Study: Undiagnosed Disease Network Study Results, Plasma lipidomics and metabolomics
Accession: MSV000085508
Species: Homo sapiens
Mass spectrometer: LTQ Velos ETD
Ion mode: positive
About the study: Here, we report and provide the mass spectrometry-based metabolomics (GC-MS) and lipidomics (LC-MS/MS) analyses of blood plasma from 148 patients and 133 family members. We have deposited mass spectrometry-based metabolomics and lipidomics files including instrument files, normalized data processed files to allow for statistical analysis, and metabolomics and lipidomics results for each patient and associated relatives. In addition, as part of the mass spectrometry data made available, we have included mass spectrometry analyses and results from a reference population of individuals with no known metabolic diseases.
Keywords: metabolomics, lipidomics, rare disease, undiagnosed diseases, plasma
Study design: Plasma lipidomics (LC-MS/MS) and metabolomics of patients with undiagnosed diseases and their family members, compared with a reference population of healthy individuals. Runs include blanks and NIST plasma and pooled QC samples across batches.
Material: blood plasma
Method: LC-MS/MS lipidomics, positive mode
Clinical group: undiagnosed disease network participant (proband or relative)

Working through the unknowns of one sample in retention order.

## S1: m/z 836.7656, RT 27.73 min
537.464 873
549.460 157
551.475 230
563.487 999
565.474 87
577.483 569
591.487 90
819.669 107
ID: Ion formula C52H102NO6+; adduct and structure open. A better scan would help confirm this. Much of the strong signal is not assigned to this ion.

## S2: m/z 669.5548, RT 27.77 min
147.116 51 C11H15+
161.132 55 C12H17+
301.213 999 C18H30NaO2+
369.350 136 C27H45+
669.556 804 C45H74NaO2+ (precursor)
ID: Tentatively the lipid CE 18:3 (C45H74O2, [M+Na]+).

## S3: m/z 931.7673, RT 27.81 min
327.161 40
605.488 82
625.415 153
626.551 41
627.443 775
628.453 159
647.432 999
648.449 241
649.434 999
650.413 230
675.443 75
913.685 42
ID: Ion formula C59H104NaO6+; adduct and structure open. A better scan would help confirm this.

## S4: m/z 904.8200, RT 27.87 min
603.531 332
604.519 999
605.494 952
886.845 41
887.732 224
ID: Best ion formula, uncertain: C57H108NO6+. What was isolated is the M+2 isotope of that ion.

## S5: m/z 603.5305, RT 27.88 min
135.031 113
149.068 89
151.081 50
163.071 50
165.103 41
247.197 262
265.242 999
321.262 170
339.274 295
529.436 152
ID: Ion formula C39H71O4+; adduct and structure open. A better scan would help confirm this. Much of the strong signal is not assigned to this ion.

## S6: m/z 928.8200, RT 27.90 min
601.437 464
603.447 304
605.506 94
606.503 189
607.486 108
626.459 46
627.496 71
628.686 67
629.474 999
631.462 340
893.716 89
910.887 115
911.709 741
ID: Best ion formula, uncertain: C59H108NO6+. What was isolated is the M+2 isotope of that ion.

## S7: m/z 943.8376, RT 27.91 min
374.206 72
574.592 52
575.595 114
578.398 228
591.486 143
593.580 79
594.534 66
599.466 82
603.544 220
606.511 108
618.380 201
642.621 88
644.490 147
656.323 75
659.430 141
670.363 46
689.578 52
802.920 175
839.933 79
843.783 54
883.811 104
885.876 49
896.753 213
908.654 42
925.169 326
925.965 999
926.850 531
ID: Best ion formula, uncertain: C59H111N2O6+. Another ion of the same compound would help confirm this. Much of the strong signal is not assigned to this ion.

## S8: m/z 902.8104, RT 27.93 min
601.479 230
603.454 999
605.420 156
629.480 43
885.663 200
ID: Best ion formula, uncertain: C57H108NO6+. Much of the strong signal is not assigned to this ion.

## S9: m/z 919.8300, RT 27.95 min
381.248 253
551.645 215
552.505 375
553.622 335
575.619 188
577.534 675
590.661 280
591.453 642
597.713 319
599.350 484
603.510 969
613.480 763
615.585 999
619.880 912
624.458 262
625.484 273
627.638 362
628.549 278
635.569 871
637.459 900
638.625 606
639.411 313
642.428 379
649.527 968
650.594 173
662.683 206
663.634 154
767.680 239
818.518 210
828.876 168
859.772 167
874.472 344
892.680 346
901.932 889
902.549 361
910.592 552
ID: Best ion formula, uncertain: C57H109N2O6+. What was isolated is the M+2 isotope of that ion.

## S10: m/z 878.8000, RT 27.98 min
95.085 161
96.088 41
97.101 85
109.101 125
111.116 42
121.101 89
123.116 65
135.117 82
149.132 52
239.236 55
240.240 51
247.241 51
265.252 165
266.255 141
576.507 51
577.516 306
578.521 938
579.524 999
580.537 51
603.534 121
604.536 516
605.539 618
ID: Best ion formula, uncertain: C55H106NO6+. What was isolated is the M+2 isotope of that ion.

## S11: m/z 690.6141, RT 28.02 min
369.300 999 C25H39NO+•
673.493 247
ID: Best ion formula, uncertain: C47H80NO2+. A better scan would help confirm this.

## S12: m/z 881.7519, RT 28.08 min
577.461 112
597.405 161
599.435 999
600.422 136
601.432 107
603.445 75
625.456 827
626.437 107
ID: Ion formula C55H102NaO6+; adduct and structure open. A better scan would help confirm this.

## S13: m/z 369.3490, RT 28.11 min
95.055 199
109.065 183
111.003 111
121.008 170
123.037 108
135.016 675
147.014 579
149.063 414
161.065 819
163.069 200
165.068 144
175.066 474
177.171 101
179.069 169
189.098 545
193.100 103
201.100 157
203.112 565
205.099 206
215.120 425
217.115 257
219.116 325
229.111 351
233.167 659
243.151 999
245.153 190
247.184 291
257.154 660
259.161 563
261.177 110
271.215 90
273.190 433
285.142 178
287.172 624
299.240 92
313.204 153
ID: Ion formula C27H45+; adduct and structure open. A better scan would help confirm this. Much of the strong signal is not assigned to this ion.

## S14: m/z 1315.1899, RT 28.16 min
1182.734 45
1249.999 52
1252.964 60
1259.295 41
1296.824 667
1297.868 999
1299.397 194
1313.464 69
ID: Ion formula C90H156NO4+; adduct and structure open. Another ion of the same compound would help confirm this. Much of the strong signal is not assigned to this ion.

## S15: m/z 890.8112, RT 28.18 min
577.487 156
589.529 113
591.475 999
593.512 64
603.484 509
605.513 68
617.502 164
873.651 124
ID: Best ion formula, uncertain: C56H108NO6+. Much of the strong signal is not assigned to this ion.

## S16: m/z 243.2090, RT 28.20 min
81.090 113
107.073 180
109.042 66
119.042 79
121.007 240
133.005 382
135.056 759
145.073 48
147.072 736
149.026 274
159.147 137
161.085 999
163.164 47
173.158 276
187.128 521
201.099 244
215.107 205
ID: Ion formula C18H27+; adduct and structure open. A better scan would help confirm this. Much of the strong signal is not assigned to this ion.
